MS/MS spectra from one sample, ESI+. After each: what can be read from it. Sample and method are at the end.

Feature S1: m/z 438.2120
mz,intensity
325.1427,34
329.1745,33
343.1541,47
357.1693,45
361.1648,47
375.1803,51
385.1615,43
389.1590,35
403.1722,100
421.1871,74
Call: Likely formula C22H28O8 ([M+NH4]+, ion C22H32NO8+). Estimated probability 0.96. Observed at 7.1 min.
Peaks:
  325.1427 C20H21O4+
  329.1745 C20H25O4+
  343.1541 C20H23O5+ (C2H9NO3 lost)
  357.1693 C21H25O5+ (CH7NO3 lost)
  361.1648 C20H25O6+ (C2H7NO2 lost)
  375.1803 C21H27O6+ (CH5NO2 lost)
  389.1590 C21H25O7+ (CH7NO lost)
  421.1871 C22H29O8+ (NH3 lost)

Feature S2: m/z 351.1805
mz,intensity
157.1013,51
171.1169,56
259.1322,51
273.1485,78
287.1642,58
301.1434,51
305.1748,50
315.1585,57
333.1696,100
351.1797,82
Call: Composition C19H27O6+; not identified further. A better scan would help confirm this. Estimated probability 0.97. Observed at 7.1 min.
Peaks:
  157.1013 C12H13+
  171.1169 C13H15+
  259.1322 C16H19O3+ (C3H8O3 lost)
  273.1485 C17H21O3+ (C2H6O3 lost)
  287.1642 C18H23O3+ (CH2O2 + H2O lost)
  301.1434 C18H21O4+ (CH6O2 lost)
  305.1748 C18H25O4+ (CH2O2 lost)
  315.1585 C19H23O4+ (2 H2O lost)
  333.1696 C19H25O5+ (H2O lost)
  351.1797 C19H27O6+ (precursor)

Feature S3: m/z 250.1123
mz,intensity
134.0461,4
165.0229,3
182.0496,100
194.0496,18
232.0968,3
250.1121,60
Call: [M+H]+ of C11H15N5S; best candidate, uncertain: N-(3-methylbut-2-enyl)-2-methylsulfanyl-7H-purin-6-amine, CSc1nc(NCC=C(C)C)c2[nH]cnc2n1. Estimated probability 0.60. Observed at 7.2 min.
Peaks:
  134.0461 C5H4N5+
  182.0496 C6H8N5S+ (C5H8 lost)
  194.0496 C7H8N5S+ (C4H8 lost)
  250.1121 C11H16N5S+ (precursor)
Possible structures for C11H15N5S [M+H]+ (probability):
  N-(3-methylbut-2-enyl)-2-methylsulfanyl-7H-purin-6-amine, CSc1nc(NCC=C(C)C)c2[nH]cnc2n1 (0.60)
  none of these (0.40)

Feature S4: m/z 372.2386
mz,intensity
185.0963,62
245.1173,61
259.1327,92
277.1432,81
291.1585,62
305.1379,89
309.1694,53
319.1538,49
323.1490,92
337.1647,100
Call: Composition C19H34NO6+; not identified further. A better scan would help confirm this. Estimated probability 0.96. Observed at 7.3 min.
Peaks:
  185.0963 C13H13O+
  259.1327 C16H19O3+
  277.1432 C16H21O4+ (C3H13NO2 lost)
  291.1585 C17H23O4+ (C2H11NO2 lost)
  309.1694 C17H25O5+ (C2H9NO lost)

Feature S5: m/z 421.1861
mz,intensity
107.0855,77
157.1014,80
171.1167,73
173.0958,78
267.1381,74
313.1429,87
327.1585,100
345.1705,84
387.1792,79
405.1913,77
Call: Likely formula C22H28O8 ([M+H]+, ion C22H29O8+). Estimated probability 0.72. Observed at 7.3 min.
Peaks:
  107.0855 C8H11+
  157.1014 C12H13+
  171.1167 C13H15+
  173.0958 C12H13O+
  267.1381 C18H19O2+
  313.1429 C19H21O4+
  327.1585 C20H23O4+ (C2H6O4 lost)
  345.1705 C20H25O5+ (C2H4O3 lost)

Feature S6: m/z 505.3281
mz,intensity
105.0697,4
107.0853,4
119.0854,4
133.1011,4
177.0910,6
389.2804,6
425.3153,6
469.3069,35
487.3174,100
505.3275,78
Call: Likely formula C28H44N2O6 ([M+H]+, ion C28H45N2O6+). Estimated probability 0.71. Observed at 7.3 min.
Peaks:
  133.1011 C10H13+
  177.0910 C11H13O2+
  389.2804 C23H37N2O3+
  425.3153 C27H41N2O2+ (CH4O4 lost)
  469.3069 C28H41N2O4+ (2 H2O lost)
  487.3174 C28H43N2O5+ (H2O lost)
  505.3275 C28H45N2O6+ (precursor)

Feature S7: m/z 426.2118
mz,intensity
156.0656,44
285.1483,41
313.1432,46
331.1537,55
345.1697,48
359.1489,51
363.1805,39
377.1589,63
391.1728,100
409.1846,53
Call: Composition C21H32NO8+; not identified further. Estimated probability 1.00. Observed at 7.3 min.
Peaks:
  156.0656 C7H10NO3+
  285.1483 C18H21O3+
  313.1432 C19H21O4+
  331.1537 C19H23O5+ (C2H9NO3 lost)
  345.1697 C20H25O5+ (CH7NO3 lost)
  359.1489 C20H23O6+ (CH9NO2 lost)
  363.1805 C20H27O6+ (CH5NO2 lost)
  377.1589 C20H25O7+ (CH7NO lost)
  409.1846 C21H29O8+ (NH3 lost)

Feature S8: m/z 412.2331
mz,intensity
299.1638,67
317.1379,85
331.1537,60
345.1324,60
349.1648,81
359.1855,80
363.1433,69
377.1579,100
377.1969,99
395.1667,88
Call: Composition C21H34NO7+; not identified further. Estimated probability 0.99. Observed at 7.3 min.
Peaks:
  299.1638 C19H23O3+
  317.1379 C18H21O5+ (C3H13NO2 lost)
  331.1537 C19H23O5+ (C2H11NO2 lost)
  349.1648 C19H25O6+ (C2H9NO lost)
  359.1855 C21H27O5+ (2 H2O + NH3 lost)
  377.1969 C21H29O6+ (H2O + NH3 lost)

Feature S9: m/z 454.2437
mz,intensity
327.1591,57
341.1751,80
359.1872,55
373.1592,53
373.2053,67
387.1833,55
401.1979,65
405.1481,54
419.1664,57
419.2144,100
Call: Likely formula C23H32O8 ([M+NH4]+, ion C23H36NO8+). Observed at 7.3 min.

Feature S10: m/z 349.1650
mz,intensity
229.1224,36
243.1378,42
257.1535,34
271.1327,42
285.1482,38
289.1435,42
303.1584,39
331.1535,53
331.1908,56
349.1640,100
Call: Composition C19H25O6+; not identified further. Estimated probability 1.00. Observed at 7.4 min.
Peaks:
  229.1224 C15H17O2+
  243.1378 C16H19O2+
  257.1535 C17H21O2+ (C2H4O4 lost)
  271.1327 C17H19O3+ (C2H6O3 lost)
  285.1482 C18H21O3+ (CH2O2 + H2O lost)
  289.1435 C17H21O4+ (C2H4O2 lost)
  303.1584 C18H23O4+ (CH2O2 lost)
  331.1535 C19H23O5+ (H2O lost)
  349.1640 C19H25O6+ (precursor)

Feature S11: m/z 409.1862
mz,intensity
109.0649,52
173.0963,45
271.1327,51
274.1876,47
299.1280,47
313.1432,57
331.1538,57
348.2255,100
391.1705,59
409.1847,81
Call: Likely formula C21H28O8 ([M+H]+, ion C21H29O8+). Estimated probability 0.93. Observed at 7.4 min.
Peaks:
  109.0649 C7H9O+
  173.0963 C12H13O+
  271.1327 C17H19O3+
  299.1280 C18H19O4+
  313.1432 C19H21O4+ (C2H8O4 lost)
  331.1538 C19H23O5+ (C2H6O3 lost)
  409.1847 C21H29O8+ (precursor)

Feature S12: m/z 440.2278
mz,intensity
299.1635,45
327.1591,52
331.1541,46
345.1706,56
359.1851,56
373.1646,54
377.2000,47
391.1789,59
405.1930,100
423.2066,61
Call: Composition C22H34NO8+; not identified further. Estimated probability 1.00. Observed at 7.4 min.
Peaks:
  299.1635 C19H23O3+
  327.1591 C20H23O4+
  331.1541 C19H23O5+
  345.1706 C20H25O5+ (C2H9NO3 lost)
  359.1851 C21H27O5+ (CH7NO3 lost)
  373.1646 C21H25O6+ (CH9NO2 lost)

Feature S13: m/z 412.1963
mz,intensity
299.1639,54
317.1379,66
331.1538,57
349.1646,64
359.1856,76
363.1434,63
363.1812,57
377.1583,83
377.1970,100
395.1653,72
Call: Likely formula C20H26O8 ([M+NH4]+, ion C20H30NO8+). Estimated probability 0.98. Observed at 7.5 min.
Peaks:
  299.1639 C19H23O3+
  317.1379 C18H21O5+ (C2H9NO3 lost)
  331.1538 C19H23O5+ (CH7NO3 lost)
  349.1646 C19H25O6+ (CH5NO2 lost)
  363.1434 C19H23O7+ (CH7NO lost)
  377.1583 C20H25O7+ (H2O + NH3 lost)

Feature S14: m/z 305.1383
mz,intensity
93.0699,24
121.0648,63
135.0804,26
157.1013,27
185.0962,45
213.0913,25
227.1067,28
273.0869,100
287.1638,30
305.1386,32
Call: Composition C17H21O5+; not identified further. Estimated probability 1.00. Observed at 7.5 min.
Peaks:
  93.0699 C7H9+
  121.0648 C8H9O+
  135.0804 C9H11O+
  157.1013 C12H13+
  185.0962 C13H13O+
  213.0913 C14H13O2+ (C3H8O3 lost)
  227.1067 C15H15O2+ (C2H6O3 lost)
  305.1386 C17H21O5+ (precursor)

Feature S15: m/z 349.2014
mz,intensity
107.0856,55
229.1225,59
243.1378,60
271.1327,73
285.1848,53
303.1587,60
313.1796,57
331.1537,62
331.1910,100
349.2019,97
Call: Likely formula C20H28O5 ([M+H]+, ion C20H29O5+). Estimated probability 0.86. Observed at 7.6 min.
Peaks:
  107.0856 C8H11+
  229.1225 C15H17O2+
  243.1378 C16H19O2+
  271.1327 C17H19O3+ (C3H10O2 lost)
  285.1848 C19H25O2+ (CH2O2 + H2O lost)
  303.1587 C18H23O4+ (C2H6O lost)
  313.1796 C20H25O3+ (2 H2O lost)
  331.1910 C20H27O4+ (H2O lost)
  349.2019 C20H29O5+ (precursor)

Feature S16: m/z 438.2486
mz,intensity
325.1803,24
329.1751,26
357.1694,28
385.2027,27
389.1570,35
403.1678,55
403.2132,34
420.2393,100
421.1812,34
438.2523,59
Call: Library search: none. No confident formula. Observed at 7.6 min.

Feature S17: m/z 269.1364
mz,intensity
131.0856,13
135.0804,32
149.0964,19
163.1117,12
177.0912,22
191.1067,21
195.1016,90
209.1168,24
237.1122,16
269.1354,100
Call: Tentatively dimethyl 2-hydroxydecanedioate, COC(=O)CCCCCCCC(O)C(=O)OC or a related isomer (C12H22O5, [M+Na]+). Another ion of the same compound would help confirm this. Estimated probability 0.51. Observed at 7.7 min.
Peaks:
  131.0856 C10H11+
  135.0804 C9H11O+
  149.0964 C10H13O+
  163.1117 C11H15O+
  177.0912 C11H13O2+ (CH9NaO3 lost)
  191.1067 C12H15O2+ (H7NaO3 lost)
  195.1016 C11H15O3+ (CH7NaO2 lost)
  209.1168 C12H17O3+ (H5NaO2 lost)
  269.1354 C12H22NaO5+ (precursor)

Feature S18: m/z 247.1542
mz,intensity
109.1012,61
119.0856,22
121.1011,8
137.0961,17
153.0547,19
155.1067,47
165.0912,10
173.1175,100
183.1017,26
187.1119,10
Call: Tentatively dimethyl 2-hydroxydecanedioate, COC(=O)CCCCCCCC(O)C(=O)OC or a related isomer (C12H22O5, [M+H]+). Estimated probability 0.51. Observed at 7.7 min.
Peaks:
  109.1012 C8H13+
  119.0856 C9H11+
  121.1011 C9H13+
  137.0961 C9H13O+
  155.1067 C9H15O2+ (C3H8O3 lost)
  165.0912 C10H13O2+ (C2H10O3 lost)
  173.1175 C9H17O3+ (C3H6O2 lost)
  183.1017 C10H15O3+ (C2H8O2 lost)
Possible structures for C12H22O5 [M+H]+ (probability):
  dimethyl 2-hydroxydecanedioate, COC(=O)CCCCCCCC(O)C(=O)OC (0.35)
  none of these (0.65)

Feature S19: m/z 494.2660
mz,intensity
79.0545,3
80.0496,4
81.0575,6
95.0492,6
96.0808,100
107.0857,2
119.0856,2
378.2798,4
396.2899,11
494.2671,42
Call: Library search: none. Formula candidates: C26H41NO6P+ (score 0.76, explains 95%). If right, neutral C26H40NO6P, [M+H]+. Assuming C26H41NO6P+: peaks explained: 396.2899 C26H38NO2+, 96.0808 C6H10N+, 95.0492 C6H7O+. Precursor loses H3PO4 to 396.2899. Observed at 7.7 min.

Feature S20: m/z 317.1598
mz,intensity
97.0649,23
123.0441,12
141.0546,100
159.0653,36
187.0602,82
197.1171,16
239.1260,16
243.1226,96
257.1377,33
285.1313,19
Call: Likely formula C15H24O7 ([M+H]+, ion C15H25O7+). Estimated probability 0.90. Observed at 7.7 min.
Peaks:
  97.0649 C6H9O+
  123.0441 C7H7O2+
  141.0546 C7H9O3+
  159.0653 C7H11O4+
  187.0602 C8H11O5+
  197.1171 C11H17O3+
  243.1226 C12H19O5+ (C3H6O2 lost)
  257.1377 C13H21O5+ (C2H4O2 lost)

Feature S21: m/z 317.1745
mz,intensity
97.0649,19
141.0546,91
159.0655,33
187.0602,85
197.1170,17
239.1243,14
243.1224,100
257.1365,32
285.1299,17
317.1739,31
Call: Composition C19H25O4+; not identified further. Observed at 7.7 min.

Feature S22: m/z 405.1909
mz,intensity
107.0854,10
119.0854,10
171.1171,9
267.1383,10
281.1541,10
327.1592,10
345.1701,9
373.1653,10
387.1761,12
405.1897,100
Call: Likely formula C22H28O7 ([M+H]+, ion C22H29O7+). Estimated probability 0.81. Observed at 7.8 min.
Peaks:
  107.0854 C8H11+
  119.0854 C9H11+
  171.1171 C13H15+
  267.1383 C18H19O2+
  281.1541 C19H21O2+
  327.1592 C20H23O4+ (C2H6O3 lost)
  345.1701 C20H25O5+ (C2H4O2 lost)
  373.1653 C21H25O6+ (CH4O lost)
  405.1897 C22H29O7+ (precursor)

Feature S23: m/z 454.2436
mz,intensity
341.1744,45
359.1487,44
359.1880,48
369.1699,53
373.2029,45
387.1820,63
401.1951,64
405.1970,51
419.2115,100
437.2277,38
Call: Likely formula C23H32O8 ([M+NH4]+, ion C23H36NO8+). Estimated probability 0.94. Observed at 7.8 min.
Peaks:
  341.1744 C21H25O4+
  359.1487 C20H23O6+ (C3H13NO2 lost)
  369.1699 C22H25O5+ (CH11NO3 lost)
  401.1951 C23H29O6+ (2 H2O + NH3 lost)

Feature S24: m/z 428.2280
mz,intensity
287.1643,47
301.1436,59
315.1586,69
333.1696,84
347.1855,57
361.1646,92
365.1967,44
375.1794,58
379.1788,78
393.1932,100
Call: Likely formula C21H30O8 ([M+NH4]+, ion C21H34NO8+). Estimated probability 0.95. Observed at 7.8 min.
Peaks:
  287.1643 C18H23O3+
  301.1436 C18H21O4+
  315.1586 C19H23O4+
  333.1696 C19H25O5+ (C2H9NO3 lost)
  347.1855 C20H27O5+ (CH7NO3 lost)
  361.1646 C20H25O6+ (CH9NO2 lost)
  365.1967 C20H29O6+ (CH5NO2 lost)
  375.1794 C21H27O6+ (2 H2O + NH3 lost)

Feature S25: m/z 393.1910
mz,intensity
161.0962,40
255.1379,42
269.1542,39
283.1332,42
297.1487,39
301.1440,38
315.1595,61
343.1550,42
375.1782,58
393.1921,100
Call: Likely formula C21H28O7 ([M+H]+, ion C21H29O7+). Estimated probability 0.85. Observed at 7.8 min.
Peaks:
  161.0962 C11H13O+
  255.1379 C17H19O2+
  269.1542 C18H21O2+
  283.1332 C18H19O3+
  297.1487 C19H21O3+ (C2H8O4 lost)
  301.1440 C18H21O4+ (C3H8O3 lost)
  315.1595 C19H23O4+ (C2H6O3 lost)
  343.1550 C20H23O5+ (CH6O2 lost)
  393.1921 C21H29O7+ (precursor)

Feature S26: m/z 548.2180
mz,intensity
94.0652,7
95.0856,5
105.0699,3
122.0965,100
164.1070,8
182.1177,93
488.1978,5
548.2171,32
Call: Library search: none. Formula candidates: C20H38NO16+ (score 0.62, explains 100%); C24H40NO9P2+ (score 0.26, explains 100%); C33H30N3O5+ (score 0.08, explains 100%). Assuming C20H38NO16+: fragment formulas: 488.1978 C18H34NO14+, 182.1177 C10H16NO2+, 164.1070 C10H14NO+, 122.0965 C8H12N+, 95.0856 C7H11+, 94.0652 C6H8N+. Observed at 7.8 min.

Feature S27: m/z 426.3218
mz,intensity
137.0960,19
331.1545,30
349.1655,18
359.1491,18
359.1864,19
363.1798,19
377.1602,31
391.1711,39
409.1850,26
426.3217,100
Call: Composition C24H44NO5+; not identified further. A better scan would help confirm this. Some main peaks are unassigned, so the spectrum may be mixed. Observed at 7.8 min.

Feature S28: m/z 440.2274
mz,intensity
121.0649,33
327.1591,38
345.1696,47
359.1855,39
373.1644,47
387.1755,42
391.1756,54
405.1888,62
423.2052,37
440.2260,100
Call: Composition C22H34NO8+; not identified further. Estimated probability 1.00. Observed at 7.9 min.
Peaks:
  121.0649 C8H9O+
  327.1591 C20H23O4+
  345.1696 C20H25O5+ (C2H9NO3 lost)
  359.1855 C21H27O5+ (CH7NO3 lost)
  373.1644 C21H25O6+ (CH9NO2 lost)
  391.1756 C21H27O7+ (CH7NO lost)
  440.2260 C22H34NO8+ (precursor)

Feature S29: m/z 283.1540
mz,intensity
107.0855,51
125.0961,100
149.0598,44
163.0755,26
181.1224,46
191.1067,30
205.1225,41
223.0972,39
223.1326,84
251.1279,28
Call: Likely formula C15H22O5 ([M+H]+, ion C15H23O5+). Estimated probability 0.84. Observed at 7.9 min.
Peaks:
  107.0855 C8H11+
  125.0961 C8H13O+
  149.0598 C9H9O2+
  163.0755 C10H11O2+
  181.1224 C11H17O2+
  191.1067 C12H15O2+ (C3H8O3 lost)
  205.1225 C13H17O2+ (C2H6O3 lost)
  223.0972 C12H15O4+ (C3H8O lost)
  223.1326 C13H19O3+ (C2H4O2 lost)
  251.1279 C14H19O4+ (CH4O lost)

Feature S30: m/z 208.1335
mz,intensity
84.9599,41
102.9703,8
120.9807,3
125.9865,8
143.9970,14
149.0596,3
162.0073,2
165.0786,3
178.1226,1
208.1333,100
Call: Best ion formula, uncertain: C12H18NO2+. Observed at 8.1 min.

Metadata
Source given for the study: environmental samples
Mass spectrometer: Q Exactive
Material: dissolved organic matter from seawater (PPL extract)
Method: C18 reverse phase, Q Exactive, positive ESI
Extract: solid phase extraction (PPL), methanol
Dataset: Lab ETNP 2017 and 2018
Tags: DOM, marine metabolomes
MassIVE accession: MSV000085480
